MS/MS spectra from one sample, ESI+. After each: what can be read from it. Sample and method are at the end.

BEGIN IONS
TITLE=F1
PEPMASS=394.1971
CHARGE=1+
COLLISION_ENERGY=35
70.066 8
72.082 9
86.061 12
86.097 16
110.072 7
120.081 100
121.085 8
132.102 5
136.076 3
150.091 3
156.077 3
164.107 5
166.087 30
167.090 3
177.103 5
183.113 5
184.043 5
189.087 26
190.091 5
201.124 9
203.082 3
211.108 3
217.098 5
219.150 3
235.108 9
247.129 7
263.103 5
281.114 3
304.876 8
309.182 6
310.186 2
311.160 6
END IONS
Tentatively Leu-Asp-Phe, CC(C)CC(N)C(=O)NC(CC(=O)O)C(=O)NC(Cc1ccccc1)C(=O)O or a related isomer (C19H27N3O6, [M+H]+). Retention time: 4.2 min.
Fragment ions: 311.160 C15H23N2O5+ (loss of C4H5NO); 309.182 C16H25N2O4+ (loss of C3H3NO2); 263.103 C13H15N2O4+; 247.129 C10H19N2O5+; 235.108 C12H15N2O3+; 217.098 C12H13N2O2+; 201.124 C9H17N2O3+; 189.087 C7H13N2O4+; 183.113 C9H15N2O2+; 177.103 C10H13N2O+; 166.087 C9H12NO2+; 164.107 C10H14NO+; 132.102 C6H14NO2+; 120.081 C8H10N+; 110.072 C5H8N3+; 86.097 C5H12N+; 86.061 C4H8NO+; 72.082 C4H10N+; 70.066 C4H8N+

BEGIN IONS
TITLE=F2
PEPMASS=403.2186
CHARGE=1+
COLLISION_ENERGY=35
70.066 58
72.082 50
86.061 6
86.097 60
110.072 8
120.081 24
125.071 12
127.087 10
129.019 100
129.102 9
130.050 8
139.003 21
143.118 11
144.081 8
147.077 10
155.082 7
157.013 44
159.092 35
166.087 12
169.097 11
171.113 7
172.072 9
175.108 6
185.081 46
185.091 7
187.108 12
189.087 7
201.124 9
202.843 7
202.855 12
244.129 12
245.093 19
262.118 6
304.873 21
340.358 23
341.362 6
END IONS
Best ion formula, uncertain: C17H31N4O7+. The call may need more than this one scan. Retention time: 4.2 min.
Fragment ions: 244.129 C10H18N3O4+; 201.124 C9H17N2O3+; 189.087 C7H13N2O4+; 187.108 C8H15N2O3+; 185.081 C9H13O4+; 175.108 C7H15N2O3+; 172.072 C6H10N3O3+; 171.113 C8H15N2O2+; 169.097 C8H13N2O2+; 166.087 C9H12NO2+; 159.092 C10H11N2+; 157.013 C6H5O5+; 155.082 C7H11N2O2+; 147.077 C5H11N2O3+; 144.081 C10H10N+; 143.118 C7H15N2O+; 130.050 C5H8NO3+; 129.102 C6H13N2O+; 129.019 C5H5O4+; 127.087 C6H11N2O+; 125.071 C6H9N2O+; 120.081 C8H10N+; 110.072 C5H8N3+; 86.097 C5H12N+; 86.061 C4H8NO+; 72.082 C4H10N+; 70.066 C4H8N+

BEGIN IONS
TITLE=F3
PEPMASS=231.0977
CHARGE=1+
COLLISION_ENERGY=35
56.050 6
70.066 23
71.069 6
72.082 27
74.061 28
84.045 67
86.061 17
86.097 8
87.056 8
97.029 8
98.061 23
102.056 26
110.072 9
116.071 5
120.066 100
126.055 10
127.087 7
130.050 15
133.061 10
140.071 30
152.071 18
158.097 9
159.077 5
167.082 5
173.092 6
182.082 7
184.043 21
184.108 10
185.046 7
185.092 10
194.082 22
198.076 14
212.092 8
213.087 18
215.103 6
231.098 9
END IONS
Tentatively CC(O)C(NC(=O)C1CCC(=O)N1)C(=O)O or a related isomer (C9H14N2O5, [M+H]+). Likely class: Carboxylic acids and derivatives. Retention time: 4.3 min.
Fragment ions: 231.098 C9H15N2O5+ precursor; 185.092 C8H13N2O3+ (loss of CH2O2); 173.092 C7H13N2O3+ (loss of C2H2O2); 167.082 C8H11N2O2+ (loss of CH2O2 + H2O); 159.077 C6H11N2O3+ (loss of C3H4O2); 152.071 C8H10NO2+ (loss of CH5NO3); 140.071 C7H10NO2+ (loss of C2H5NO3); 133.061 C4H9N2O3+ (loss of C5H6O2); 130.050 C5H8NO3+; 127.087 C6H11N2O+; 126.055 C6H8NO2+; 120.066 C4H10NO3+; 116.071 C5H10NO2+; 102.056 C4H8NO2+; 98.061 C5H8NO+; 97.029 C5H5O2+; 87.056 C3H7N2O+; 86.097 C5H12N+; 86.061 C4H8NO+; 84.045 C4H6NO+; 74.061 C3H8NO+; 72.082 C4H10N+; 70.066 C4H8N+; 56.050 C3H6N+
Structure candidates, most likely first: CC(O)C(NC(=O)C1CCC(=O)N1)C(=O)O as [M+H]+ (0.63); Glu-Thr, CC(O)C(NC(=O)C(N)CCC(=O)O)C(=O)O as [M+H-H2O]+ (0.07); none of these (0.30)

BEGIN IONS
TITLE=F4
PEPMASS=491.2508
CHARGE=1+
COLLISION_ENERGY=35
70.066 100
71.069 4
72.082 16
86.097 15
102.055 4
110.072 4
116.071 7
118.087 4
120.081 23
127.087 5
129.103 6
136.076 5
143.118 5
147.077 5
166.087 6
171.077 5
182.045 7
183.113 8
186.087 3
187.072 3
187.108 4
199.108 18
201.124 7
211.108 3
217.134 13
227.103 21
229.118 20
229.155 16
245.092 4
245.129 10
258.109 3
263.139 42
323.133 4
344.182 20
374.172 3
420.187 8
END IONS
Likely formula C24H34N4O7 ([M+H]+, ion C24H35N4O7+). Retention time: 4.2 min.
Fragment ions: 263.139 C14H19N2O3+; 245.129 C14H17N2O2+; 229.155 C11H21N2O3+; 229.118 C10H17N2O4+; 227.103 C10H15N2O4+; 217.134 C13H17N2O+; 201.124 C9H17N2O3+; 199.108 C9H15N2O3+; 183.113 C9H15N2O2+; 182.045 C8H8NO4+; 171.077 C7H11N2O3+; 166.087 C9H12NO2+; 147.077 C5H11N2O3+; 143.118 C7H15N2O+; 136.076 C8H10NO+; 129.103 C6H13N2O+; 127.087 C6H11N2O+; 120.081 C8H10N+; 116.071 C5H10NO2+; 110.072 C5H8N3+; 86.097 C5H12N+; 72.082 C4H10N+; 70.066 C4H8N+
Structure candidates for C24H34N4O7 [M+H]+, most likely first: CC(C)C(NC(=O)C(CCC(=O)O)NC(=O)C1CCCN1C(=O)C(N)Cc1ccccc1)C(=O)O (in silico) (0.08); CC(C)C(N)C(=O)NC(CCC(=O)O)C(=O)N1CCCC1C(=O)NC(Cc1ccccc1)C(=O)O (in silico) (0.05); none of these (0.87)

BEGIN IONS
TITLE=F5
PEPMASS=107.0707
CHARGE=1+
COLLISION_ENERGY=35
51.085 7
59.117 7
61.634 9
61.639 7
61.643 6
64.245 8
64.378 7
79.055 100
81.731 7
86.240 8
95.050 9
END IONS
Best ion formula, uncertain: C4H11O3+. Possibly formed in the source. Much of the strong signal is not assigned to this ion. Retention time: 4.2 min.

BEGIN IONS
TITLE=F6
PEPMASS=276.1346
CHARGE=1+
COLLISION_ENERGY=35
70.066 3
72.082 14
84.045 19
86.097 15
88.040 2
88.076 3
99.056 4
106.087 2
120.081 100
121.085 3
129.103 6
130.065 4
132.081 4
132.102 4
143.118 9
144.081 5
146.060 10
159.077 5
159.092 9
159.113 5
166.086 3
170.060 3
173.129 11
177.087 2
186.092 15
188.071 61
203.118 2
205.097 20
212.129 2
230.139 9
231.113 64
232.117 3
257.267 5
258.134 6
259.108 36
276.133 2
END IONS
Tentatively Alanyl-tryptophan, CC(N)C(=O)NC(Cc1c[nH]c2ccccc12)C(=O)O or a related isomer (C14H17N3O3, [M+H]+). Likely class: Carboxylic acids and derivatives. Retention time: 4.1 min.
Fragment ions: 276.133 C14H18N3O3+ precursor; 259.108 C14H15N2O3+ (loss of NH3); 231.113 C13H15N2O2+ (loss of CH3NO); 205.097 C11H13N2O2+ (loss of C3H5NO); 188.071 C11H10NO2+ (loss of C3H8N2O); 186.092 C12H12NO+ (loss of C2H6N2O2); 159.092 C10H11N2+; 159.077 C6H11N2O3+; 146.060 C9H8NO+; 144.081 C10H10N+; 130.065 C9H8N+; 129.103 C6H13N2O+; 120.081 C8H10N+; 86.097 C5H12N+; 84.045 C4H6NO+; 72.082 C4H10N+
Structure candidates for C14H17N3O3 [M+H]+, most likely first: Alanyl-tryptophan, CC(N)C(=O)NC(Cc1c[nH]c2ccccc12)C(=O)O (0.65); CC(N)C(=O)NC(Cc1cc2ccccc2[nH]1)C(=O)O (0.04); none of these (0.31)

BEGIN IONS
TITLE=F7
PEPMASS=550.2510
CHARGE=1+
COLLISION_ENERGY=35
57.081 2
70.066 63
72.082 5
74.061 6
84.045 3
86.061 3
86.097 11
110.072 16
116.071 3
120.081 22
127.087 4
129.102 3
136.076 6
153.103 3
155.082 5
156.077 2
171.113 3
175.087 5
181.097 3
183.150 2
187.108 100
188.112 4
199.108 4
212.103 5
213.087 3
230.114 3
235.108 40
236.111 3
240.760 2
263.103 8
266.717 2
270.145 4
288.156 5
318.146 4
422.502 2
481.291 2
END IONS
By mass alone: 136.076 C8H10NO+, 120.081 C8H10N+, 110.072 C5H8N3+, 86.097 C5H12N+, 74.061 C3H8NO+, 70.066 C4H8N+. No confident formula. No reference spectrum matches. Retention time: 4.2 min.

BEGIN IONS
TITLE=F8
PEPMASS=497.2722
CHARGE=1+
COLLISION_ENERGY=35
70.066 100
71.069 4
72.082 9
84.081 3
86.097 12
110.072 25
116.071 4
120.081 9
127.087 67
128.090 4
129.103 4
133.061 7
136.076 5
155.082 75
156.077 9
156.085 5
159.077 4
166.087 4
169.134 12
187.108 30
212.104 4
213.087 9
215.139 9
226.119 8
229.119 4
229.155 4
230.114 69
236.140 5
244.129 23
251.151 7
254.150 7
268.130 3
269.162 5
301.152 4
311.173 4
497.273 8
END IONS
Tentatively CCC(C)C(NC(=O)C1CCCN1C(=O)CN)C(=O)N1CCCC1C(=O)NC(CC(N)=O)C(=O)O or a related isomer (C22H36N6O7, [M+H]+). Likely class: Polypeptides. Retention time: 4.2 min.
Fragment ions: 497.273 C22H37N6O7+ precursor; 311.173 C14H23N4O4+; 269.162 C12H21N4O3+; 254.150 C12H20N3O3+; 251.151 C12H19N4O2+; 244.129 C10H18N3O4+; 236.140 C12H18N3O2+; 230.114 C9H16N3O4+; 229.119 C10H17N2O4+; 226.119 C10H16N3O3+; 215.139 C10H19N2O3+; 213.087 C9H13N2O4+; 187.108 C8H15N2O3+; 169.134 C9H17N2O+; 156.077 C6H10N3O2+; 155.082 C7H11N2O2+; 136.076 C8H10NO+; 133.061 C4H9N2O3+; 127.087 C6H11N2O+; 120.081 C8H10N+; 116.071 C5H10NO2+; 110.072 C5H8N3+; 86.097 C5H12N+; 72.082 C4H10N+; 70.066 C4H8N+
Structure candidates for C22H36N6O7 [M+H]+, most likely first: CCC(C)C(NC(=O)C1CCCN1C(=O)CN)C(=O)N1CCCC1C(=O)NC(CC(N)=O)C(=O)O (0.20); CC(C)CC(NC(=O)C1CCCN1C(=O)CN)C(=O)N1CCCC1C(=O)NC(CC(N)=O)C(=O)O (in silico) (0.06); none of these (0.74)

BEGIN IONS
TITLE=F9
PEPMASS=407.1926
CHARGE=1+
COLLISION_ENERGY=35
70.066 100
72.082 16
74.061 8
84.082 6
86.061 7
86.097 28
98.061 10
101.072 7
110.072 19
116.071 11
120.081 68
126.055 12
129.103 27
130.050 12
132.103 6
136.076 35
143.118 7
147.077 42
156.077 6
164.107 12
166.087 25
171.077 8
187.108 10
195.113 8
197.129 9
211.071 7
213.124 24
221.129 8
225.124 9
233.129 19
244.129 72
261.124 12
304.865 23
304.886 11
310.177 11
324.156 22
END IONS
By mass alone: 171.077 C7H11N2O3+, 164.107 C10H14NO+, 156.077 C6H10N3O2+, 147.077 C5H11N2O3+, 143.118 C7H15N2O+, 136.076 C8H10NO+, 132.103 C6H14NO2+, 130.050 C5H8NO3+, 129.103 C6H13N2O+, 126.055 C6H8NO2+, 120.081 C8H10N+, 116.071 C5H10NO2+, 110.072 C5H8N3+, 101.072 C4H9N2O+, 98.061 C5H8NO+, 86.097 C5H12N+, 86.061 C4H8NO+, 84.082 C5H10N+, 74.061 C3H8NO+, 72.082 C4H10N+, 70.066 C4H8N+. No confident formula. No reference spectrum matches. Retention time: 4.2 min.

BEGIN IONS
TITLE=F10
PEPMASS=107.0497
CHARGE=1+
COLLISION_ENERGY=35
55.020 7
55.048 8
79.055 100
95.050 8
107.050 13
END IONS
Best ion formula, uncertain: C7H7O+. Possibly formed in the source. Retention time: 4.3 min.
Fragment ions: 107.050 C7H7O+ precursor; 79.055 C6H7+ (loss of CO)

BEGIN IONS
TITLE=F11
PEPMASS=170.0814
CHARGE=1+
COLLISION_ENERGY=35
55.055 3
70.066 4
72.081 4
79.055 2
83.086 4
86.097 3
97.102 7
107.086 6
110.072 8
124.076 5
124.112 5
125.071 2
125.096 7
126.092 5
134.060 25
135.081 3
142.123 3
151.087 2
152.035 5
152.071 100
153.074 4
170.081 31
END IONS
Tentatively pyridoxine, Cc1ncc(CO)c(CO)c1O (C8H11NO3, [M+H]+). Likely class: Pyridines and derivatives. Retention time: 4.2 min.
Fragment ions: 170.081 C8H12NO3+ precursor; 152.071 C8H10NO2+ (loss of H2O); 134.060 C8H8NO+ (loss of 2 H2O); 126.092 C7H12NO+ (loss of CO2); 124.076 C7H10NO+ (loss of CH2O2); 83.086 C6H11+ (loss of C2HNO3)
Structure candidates for C8H11NO3 [M+H]+, most likely first: pyridoxine, Cc1ncc(CO)c(CO)c1O (0.67); 5,6-bis(hydroxymethyl)-2-methylpyridin-3-ol, Cc1nc(CO)c(CO)cc1O (0.06); 3,5-bis(hydroxymethyl)-6-methyl-1H-pyridin-2-one, Cc1[nH]c(=O)c(CO)cc1CO (0.06); none of these (0.21)

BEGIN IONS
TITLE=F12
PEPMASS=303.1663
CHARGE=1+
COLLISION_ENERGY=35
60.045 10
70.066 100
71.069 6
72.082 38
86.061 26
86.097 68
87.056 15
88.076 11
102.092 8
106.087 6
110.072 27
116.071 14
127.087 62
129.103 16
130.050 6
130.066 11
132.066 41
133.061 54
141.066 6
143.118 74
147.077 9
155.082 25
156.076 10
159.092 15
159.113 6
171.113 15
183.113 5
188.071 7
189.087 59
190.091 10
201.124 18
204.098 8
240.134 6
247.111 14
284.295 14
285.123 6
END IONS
Likely formula C12H22N4O5 ([M+H]+, ion C12H23N4O5+). Retention time: 4.2 min.
Fragment ions: 240.134 C11H18N3O3+ (loss of CH5NO2); 204.098 C7H14N3O4+ (loss of C5H9NO); 201.124 C9H17N2O3+; 189.087 C7H13N2O4+; 188.071 C11H10NO2+; 183.113 C9H15N2O2+; 171.113 C8H15N2O2+; 159.113 C7H15N2O2+; 159.092 C10H11N2+; 155.082 C7H11N2O2+; 147.077 C5H11N2O3+; 143.118 C7H15N2O+; 141.066 C6H9N2O2+; 133.061 C4H9N2O3+; 132.066 C5H10NO3+; 130.066 C9H8N+; 130.050 C5H8NO3+; 129.103 C6H13N2O+; 127.087 C6H11N2O+; 116.071 C5H10NO2+; 110.072 C5H8N3+; 106.087 C4H12NO2+; 102.092 C5H12NO+; 88.076 C4H10NO+; 87.056 C3H7N2O+; 86.097 C5H12N+; 86.061 C4H8NO+; 72.082 C4H10N+; 70.066 C4H8N+; 60.045 C2H6NO+

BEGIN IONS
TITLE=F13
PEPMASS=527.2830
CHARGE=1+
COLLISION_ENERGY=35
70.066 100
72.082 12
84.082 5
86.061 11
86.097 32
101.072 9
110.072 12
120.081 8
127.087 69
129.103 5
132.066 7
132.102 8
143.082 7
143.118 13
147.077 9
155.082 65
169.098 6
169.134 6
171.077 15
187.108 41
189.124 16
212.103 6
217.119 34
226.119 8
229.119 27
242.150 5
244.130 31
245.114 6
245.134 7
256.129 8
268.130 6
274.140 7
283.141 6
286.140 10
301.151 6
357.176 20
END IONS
Best ion formula, uncertain: C23H39N6O8+. The call may need more than this one scan. Retention time: 4.2 min.
Fragment ions: 301.151 C12H21N4O5+; 286.140 C12H20N3O5+; 283.141 C12H19N4O4+; 274.140 C11H20N3O5+; 268.130 C12H18N3O4+; 245.114 C10H17N2O5+; 244.130 C10H18N3O4+; 242.150 C11H20N3O3+; 229.119 C10H17N2O4+; 226.119 C10H16N3O3+; 217.119 C9H17N2O4+; 212.103 C9H14N3O3+; 189.124 C8H17N2O3+; 187.108 C8H15N2O3+; 171.077 C7H11N2O3+; 169.134 C9H17N2O+; 169.098 C8H13N2O2+; 155.082 C7H11N2O2+; 147.077 C5H11N2O3+; 143.118 C7H15N2O+; 143.082 C6H11N2O2+; 132.102 C6H14NO2+; 132.066 C5H10NO3+; 129.103 C6H13N2O+; 127.087 C6H11N2O+; 120.081 C8H10N+; 110.072 C5H8N3+; 101.072 C4H9N2O+; 86.097 C5H12N+; 86.061 C4H8NO+; 84.082 C5H10N+; 72.082 C4H10N+; 70.066 C4H8N+

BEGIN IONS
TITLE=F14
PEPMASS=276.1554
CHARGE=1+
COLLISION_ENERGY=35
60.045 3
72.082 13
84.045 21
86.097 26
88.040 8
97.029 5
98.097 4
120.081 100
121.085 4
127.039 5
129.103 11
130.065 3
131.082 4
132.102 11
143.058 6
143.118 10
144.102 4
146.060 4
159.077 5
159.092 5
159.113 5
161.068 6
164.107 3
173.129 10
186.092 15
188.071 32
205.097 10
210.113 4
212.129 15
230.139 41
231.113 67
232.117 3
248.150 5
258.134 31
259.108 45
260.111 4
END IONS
Best ion formula, uncertain: C11H22N3O5+. The call may need more than this one scan. The spectrum may be mixed. Retention time: 4.2 min.

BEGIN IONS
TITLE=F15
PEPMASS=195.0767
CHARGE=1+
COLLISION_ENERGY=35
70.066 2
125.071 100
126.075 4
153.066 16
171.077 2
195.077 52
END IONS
Tentatively O=C(O)CC1NC(=O)C2CCCN2C1=O or a related isomer (C9H12N2O4, [M+H-H2O]+). Retention time: 4.2 min.
Fragment ions: 195.077 C9H11N2O3+ precursor; 153.066 C7H9N2O2+ (loss of C2H2O); 125.071 C6H9N2O+ (loss of C3H2O2)
Structure candidates for C9H12N2O4 [M+H-H2O]+, most likely first: O=C(O)CC1NC(=O)C2CCCN2C1=O (0.59); none of these (0.41)

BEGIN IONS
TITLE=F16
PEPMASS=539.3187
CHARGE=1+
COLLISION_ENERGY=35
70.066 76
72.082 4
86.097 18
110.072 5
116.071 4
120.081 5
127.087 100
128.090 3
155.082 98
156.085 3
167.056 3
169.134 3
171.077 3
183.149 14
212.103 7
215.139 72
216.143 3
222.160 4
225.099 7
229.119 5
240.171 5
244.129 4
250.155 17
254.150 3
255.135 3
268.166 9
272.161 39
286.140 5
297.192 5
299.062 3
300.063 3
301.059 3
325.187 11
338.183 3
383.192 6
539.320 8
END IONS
Tentatively CCC(C)C(NC(=O)C1CCCN1C(=O)CN)C(=O)NCC(=O)N1CCCC1C(=O)NC(C(=O)O)C(C)C or a related isomer (C25H42N6O7, [M+H]+). Likely class: Polypeptides. Retention time: 4.2 min.
Fragment ions: 539.320 C25H43N6O7+ precursor; 297.192 C13H29O7+; 286.140 C12H20N3O5+; 272.161 C12H22N3O4+; 250.155 C13H20N3O2+; 240.171 C12H22N3O2+; 229.119 C10H17N2O4+; 215.139 C10H19N2O3+; 212.103 C9H14N3O3+; 183.149 C10H19N2O+; 155.082 C7H11N2O2+; 127.087 C6H11N2O+; 120.081 C8H10N+; 116.071 C5H10NO2+; 110.072 C5H8N3+; 86.097 C5H12N+; 72.082 C4H10N+; 70.066 C4H8N+
Structure candidates for C25H42N6O7 [M+H]+, most likely first: CCC(C)C(NC(=O)C1CCCN1C(=O)CN)C(=O)NCC(=O)N1CCCC1C(=O)NC(C(=O)O)C(C)C (0.17); CC(C)CC(NC(=O)C1CCCN1C(=O)CN)C(=O)NCC(=O)N1CCCC1C(=O)NC(C(=O)O)C(C)C (in silico) (0.05); none of these (0.78)

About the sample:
Species: Bacteroides thetaiotaomicron
MS platform: Thermo Q-Exactive HF
Study design: Stable isotope-resolved metabolomics of polyamine biosynthesis by gut microbes. Fecal microbes from healthy humans and mice, and single Bacteroides strains, were incubated anaerobically with 13C-labelled inulin. Human and mouse microbiomes are compared.
Sample metadata: treatment: 13C-labelled inulin tracer; time: 24 h; material: microbial cells; strain: ATCC 29148; method: HILIC-HRMS
Data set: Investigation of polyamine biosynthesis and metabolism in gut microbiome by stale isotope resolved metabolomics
